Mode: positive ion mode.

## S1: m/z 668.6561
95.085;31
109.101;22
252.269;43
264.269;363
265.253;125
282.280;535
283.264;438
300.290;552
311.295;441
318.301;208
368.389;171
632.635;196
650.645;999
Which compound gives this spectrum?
Likely the lipid Cer 42:0;O3 (C42H85NO4, [M+H]+). tR 24.9 min.
Assigned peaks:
  252.269: C17H34N+
  264.269: C18H34N+
  265.253: C18H33O+
  282.280: C18H36NO+
  283.264: C18H35O2+
  300.290: C18H38NO2+
  311.295: C20H39O2+
  318.301: C18H40NO3+
  368.389: C24H50NO+
  632.635: C42H82NO2+ (2 H2O lost)
  650.645: C42H84NO3+ (H2O lost)

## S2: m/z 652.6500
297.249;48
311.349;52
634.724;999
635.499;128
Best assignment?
Ion formula probably C42H84NO3+. What was isolated is the M+2 isotope of that ion. tR 25.4 min.

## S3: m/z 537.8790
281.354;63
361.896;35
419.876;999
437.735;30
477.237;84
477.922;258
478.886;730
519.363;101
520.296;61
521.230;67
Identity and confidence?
Reads as inorganic or metal-containing ion. tR 26.1 min.

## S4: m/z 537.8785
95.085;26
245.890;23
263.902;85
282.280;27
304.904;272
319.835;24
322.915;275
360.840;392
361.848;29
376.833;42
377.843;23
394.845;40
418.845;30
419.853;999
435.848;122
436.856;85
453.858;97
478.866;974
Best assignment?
Reads as inorganic or metal-containing ion. tR 25.2 min.

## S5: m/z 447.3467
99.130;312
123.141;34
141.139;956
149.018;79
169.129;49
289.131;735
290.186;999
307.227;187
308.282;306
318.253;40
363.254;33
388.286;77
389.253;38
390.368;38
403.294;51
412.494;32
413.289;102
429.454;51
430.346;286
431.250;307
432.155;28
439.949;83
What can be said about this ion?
Ion formula probably C28H47O4+. Some main peaks are unassigned, so the spectrum may be mixed. tR 26.0 min.

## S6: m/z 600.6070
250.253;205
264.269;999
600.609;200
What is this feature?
Likely the lipid Cer 41:1;O2 (C41H81NO3, [M+H-2H2O]+). A better scan would help confirm this. tR 25.0 min.
Assigned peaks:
  250.253: C17H32N+
  264.269: C18H34N+
  600.609: C41H78NO+ (precursor)

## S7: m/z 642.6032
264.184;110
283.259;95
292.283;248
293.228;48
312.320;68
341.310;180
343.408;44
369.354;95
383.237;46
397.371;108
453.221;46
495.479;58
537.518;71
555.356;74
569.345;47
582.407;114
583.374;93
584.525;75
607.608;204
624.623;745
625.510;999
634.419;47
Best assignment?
Ion formula probably C39H80NO5+. tR 25.2 min.

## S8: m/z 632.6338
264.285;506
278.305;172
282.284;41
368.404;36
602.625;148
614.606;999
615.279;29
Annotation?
Ion formula probably C42H82NO2+. A better scan would help confirm this. Some main peaks are unassigned, so the spectrum may be mixed. tR 25.3 min.

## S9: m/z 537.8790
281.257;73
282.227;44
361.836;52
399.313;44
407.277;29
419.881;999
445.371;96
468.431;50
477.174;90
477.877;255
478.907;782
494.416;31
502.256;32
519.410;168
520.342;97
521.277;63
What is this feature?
Reads as inorganic or metal-containing ion. A better scan would help confirm this. tR 25.6 min.

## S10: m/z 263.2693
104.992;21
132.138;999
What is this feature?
Ion formula probably C14H35N2O2+. tR 25.1 min.
Assigned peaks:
  132.138: C7H18NO+ (C7H17NO lost)

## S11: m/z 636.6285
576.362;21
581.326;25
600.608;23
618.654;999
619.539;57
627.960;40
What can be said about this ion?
Ion formula probably C41H82NO3+. Another ion of the same compound would help confirm this. Some main peaks are unassigned, so the spectrum may be mixed. tR 24.9 min.

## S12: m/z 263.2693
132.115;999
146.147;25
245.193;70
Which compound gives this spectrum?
Ion formula probably C14H35N2O2+. A better scan would help confirm this. tR 25.5 min.

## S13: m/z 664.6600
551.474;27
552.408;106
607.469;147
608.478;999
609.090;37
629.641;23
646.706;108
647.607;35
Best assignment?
Ion formula probably C43H86NO3+. A better scan would help confirm this. Some main peaks are unassigned, so the spectrum may be mixed. tR 25.8 min.

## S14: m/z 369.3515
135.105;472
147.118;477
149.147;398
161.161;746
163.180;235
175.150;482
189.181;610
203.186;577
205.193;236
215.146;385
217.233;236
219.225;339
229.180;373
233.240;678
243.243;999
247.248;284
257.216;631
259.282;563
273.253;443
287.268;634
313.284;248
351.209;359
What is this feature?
The ion is C27H45+. A better scan would help confirm this. Some main peaks are unassigned, so the spectrum may be mixed. tR 26.0 min.

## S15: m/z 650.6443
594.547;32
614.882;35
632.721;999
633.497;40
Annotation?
The ion is C42H84NO3+. A better scan would help confirm this. Some main peaks are unassigned, so the spectrum may be mixed. tR 25.5 min.

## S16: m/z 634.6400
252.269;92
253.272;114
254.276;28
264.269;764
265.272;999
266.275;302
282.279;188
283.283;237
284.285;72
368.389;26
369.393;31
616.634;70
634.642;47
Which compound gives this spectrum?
Ion formula probably C42H82NO2+. What was isolated is the M+2 isotope of that ion. tR 25.4 min.

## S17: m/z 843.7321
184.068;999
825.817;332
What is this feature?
Ion formula probably C49H100N2O6P+. tR 25.2 min.

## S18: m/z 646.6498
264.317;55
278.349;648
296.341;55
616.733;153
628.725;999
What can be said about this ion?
The ion is C43H84NO2+. A better scan would help confirm this. Some main peaks are unassigned, so the spectrum may be mixed. tR 25.6 min.

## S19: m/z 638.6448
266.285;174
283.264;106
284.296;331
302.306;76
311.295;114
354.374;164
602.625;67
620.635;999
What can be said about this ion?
Likely the lipid Cer 41:0;O2 (C41H83NO3, [M+H]+). tR 25.3 min.
Assigned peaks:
  266.285: C18H36N+
  283.264: C18H35O2+
  284.296: C18H38NO+
  302.306: C18H40NO2+
  311.295: C20H39O2+
  354.374: C23H48NO+
  602.625: C41H80NO+ (2 H2O lost)
  620.635: C41H82NO2+ (H2O lost)

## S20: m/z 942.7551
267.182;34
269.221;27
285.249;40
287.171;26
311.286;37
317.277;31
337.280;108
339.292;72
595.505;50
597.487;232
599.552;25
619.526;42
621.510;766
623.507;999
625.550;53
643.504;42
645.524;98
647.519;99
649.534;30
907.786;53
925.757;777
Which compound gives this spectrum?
Ion formula probably C61H100NO6+. A better scan would help confirm this. tR 26.3 min.
Assigned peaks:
  597.487: C39H65O4+
  619.526: C46H67+
  621.510: C38H69O6+
  623.507: C44H65NO+•
  645.524: C44H69O3+

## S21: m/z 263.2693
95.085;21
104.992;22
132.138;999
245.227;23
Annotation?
Ion formula probably C14H35N2O2+. tR 25.9 min.
Assigned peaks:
  132.138: C7H18NO+ (C7H17NO lost)

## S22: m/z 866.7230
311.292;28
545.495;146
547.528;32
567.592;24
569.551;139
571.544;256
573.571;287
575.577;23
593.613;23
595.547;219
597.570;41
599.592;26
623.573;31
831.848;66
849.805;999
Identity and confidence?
The ion is C55H96NO6+. A better scan would help confirm this. tR 26.1 min.

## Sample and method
Source: Homo sapiens
Mass spectrometer: LTQ Velos ETD
Method: LC-MS/MS lipidomics, positive mode
Material: blood plasma
Clinical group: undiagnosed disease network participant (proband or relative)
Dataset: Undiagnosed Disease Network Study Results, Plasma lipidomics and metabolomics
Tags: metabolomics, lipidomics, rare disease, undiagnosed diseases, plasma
